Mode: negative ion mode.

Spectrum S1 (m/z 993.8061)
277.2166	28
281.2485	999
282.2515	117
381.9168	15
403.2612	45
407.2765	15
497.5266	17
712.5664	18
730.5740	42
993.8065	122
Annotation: Tentatively CCCCCCCCC=CCCCCCCCCCCC=COCC(COP(=O)(O)OCCNC(=O)CCCCCCCCCCCCC)OC(=O)CCCCC=CCCCCCCCCCCC or a related isomer (C59H112NO8P, [M-H]-). What was isolated is the M+1 isotope of that ion. (p = 0.52). Elutes at 1205 s. Energy setting: 30.

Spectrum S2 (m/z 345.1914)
52.1867	148
59.0139	999	C2H3O2-
73.3599	209
122.7046	148
129.4235	150
Annotation: Ion formula C17H29O7-; adduct and structure open. A better scan would help confirm this. (p = 0.92) The spectrum may be mixed. Elutes at 1205 s. Energy setting: 30.

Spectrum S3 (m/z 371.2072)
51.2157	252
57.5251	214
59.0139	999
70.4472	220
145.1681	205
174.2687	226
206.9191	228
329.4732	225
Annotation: Best ion formula, uncertain: C19H31O7-. Much of the strong signal is not assigned to this ion. The spectrum may be mixed. Elutes at 1207 s. Energy setting: 30.

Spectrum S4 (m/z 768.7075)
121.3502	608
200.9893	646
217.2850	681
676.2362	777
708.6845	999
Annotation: Ion formula C47H94NO6-; adduct and structure open. Much of the strong signal is not assigned to this ion. Elutes at 1206 s. Energy setting: 30.

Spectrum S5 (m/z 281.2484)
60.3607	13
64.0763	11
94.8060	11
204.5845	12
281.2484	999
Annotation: Ion formula C18H33O2-; adduct and structure open. Possibly formed in the source. Elutes at 1205 s. Energy setting: 30.

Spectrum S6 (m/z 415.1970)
59.0137	999	C2H3O2-
87.0087	326	C3H3O3-
143.0714	207	C7H11O3-
273.9191	176
Annotation: Best ion formula, uncertain: C20H31O9-. (p = 0.71) The spectrum may be mixed. Elutes at 1205 s. Energy setting: 30.

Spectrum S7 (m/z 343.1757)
59.0138	999	C2H3O2-
74.0350	303
112.9859	619
139.0763	333	C8H11O2-
152.0220	352
Annotation: Best ion formula, uncertain: C17H27O7-. (p = 0.90) The spectrum may be mixed. Elutes at 1207 s. Energy setting: 30.

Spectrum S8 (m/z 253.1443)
151.0763	185	C9H11O2-
209.1540	999	C13H21O2-
232.0113	202
240.7888	188
Annotation: Ion C14H21O4-, likely [M-H]- of C14H22O4; structure open. (p = 0.81) The spectrum may be mixed. Elutes at 1207 s. Energy setting: 30.
Structure candidates for C14H22O4 [M-H]-, most likely first: C=C1C(=O)OC(CCCCCCCC)C1C(=O)O: 26%; 4-methyl-2-octyl-5-oxo-2H-furan-3-carboxylic acid, CCCCCCCCC1OC(=O)C(C)=C1C(=O)O: 3%; none of these: 71%

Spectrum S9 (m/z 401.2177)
59.0138	999	C2H3O2-
126.0929	256
162.8664	251
377.7991	229
392.8977	236
Annotation: Best ion formula, uncertain: C20H33O8-. (p = 0.89) The spectrum may be mixed. Elutes at 1206 s. Energy setting: 30.

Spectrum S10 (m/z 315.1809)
52.9153	185
59.0139	999	C2H3O2-
87.0084	234	C3H3O3-
91.0219	327
211.0972	179	C11H15O4-
212.9329	161
255.2357	207
258.2889	188
261.8073	164
Annotation: Ion formula C16H27O6-; adduct and structure open. A better scan would help confirm this. (p = 0.96) The spectrum may be mixed. Elutes at 1204 s. Energy setting: 30.

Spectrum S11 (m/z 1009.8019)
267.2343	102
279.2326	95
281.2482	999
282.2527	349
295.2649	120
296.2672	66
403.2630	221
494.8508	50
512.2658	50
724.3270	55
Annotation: Tentatively CCCCCC=CCC=CCCCCCCCC(=O)OCC(COP(=O)(O)OCCNC(=O)CCCCC)OC(=O)CCCCCCCCCCCCCCCCCCCCCCCCCCCCC or a related isomer (C59H112NO9P, [M-H]-). What was isolated is the M+1 isotope of that ion. (p = 0.52) The spectrum may be mixed. Elutes at 1204 s. Energy setting: 30.

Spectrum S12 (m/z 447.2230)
59.0140	999	C2H3O2-
100.9338	469
107.0712	295	C4H11O3-
164.8528	364
190.9116	339
283.2633	711
287.1027	340
365.2669	386
Annotation: Best ion formula, uncertain: C21H35O10-. (p = 0.89) The spectrum may be mixed. Elutes at 1207 s. Energy setting: 30.

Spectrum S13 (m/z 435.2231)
59.0138	999	C2H3O2-
61.9883	337
68.6695	338
145.3987	342
255.2334	954	C16H31O2-
Annotation: Best ion formula, uncertain: C20H35O10-. This ion alone may not settle the call. (p = 0.79) The spectrum may be mixed. Elutes at 1205 s. Energy setting: 30.

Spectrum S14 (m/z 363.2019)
59.0138	999	C2H3O2-
86.8593	348
Annotation: Ion formula C17H31O8-; adduct and structure open. A better scan would help confirm this. (p = 0.94) The spectrum may be mixed. Elutes at 1207 s. Energy setting: 30.

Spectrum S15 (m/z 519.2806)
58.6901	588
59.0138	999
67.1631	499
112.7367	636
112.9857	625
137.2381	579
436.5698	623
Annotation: Best ion formula, uncertain: C25H43O11-. This ion alone may not settle the call. Much of the strong signal is not assigned to this ion. The spectrum may be mixed. Elutes at 1206 s. Energy setting: 30.

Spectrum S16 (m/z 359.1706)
53.8673	164
59.0137	999	C2H3O2-
62.3274	154
93.4121	144
112.6742	150
231.9913	155
Annotation: Ion formula C17H27O8-; adduct and structure open. A better scan would help confirm this. (p = 0.95) The spectrum may be mixed. Elutes at 1206 s. Energy setting: 30.

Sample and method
Source: Caenorhabditis elegans
Acquired on: Thermo Orbitrap ID-X Tribrid
Genotype: osm-8(dr170) mutant
Method: negative mode lipidomics, C18
Medium: NGM plates with OP50, 51 mM NaCl
Material: whole worms (day 1 adults)
Time: day 1 adult
This injection: sample source: C.Elegans tissue
Dataset: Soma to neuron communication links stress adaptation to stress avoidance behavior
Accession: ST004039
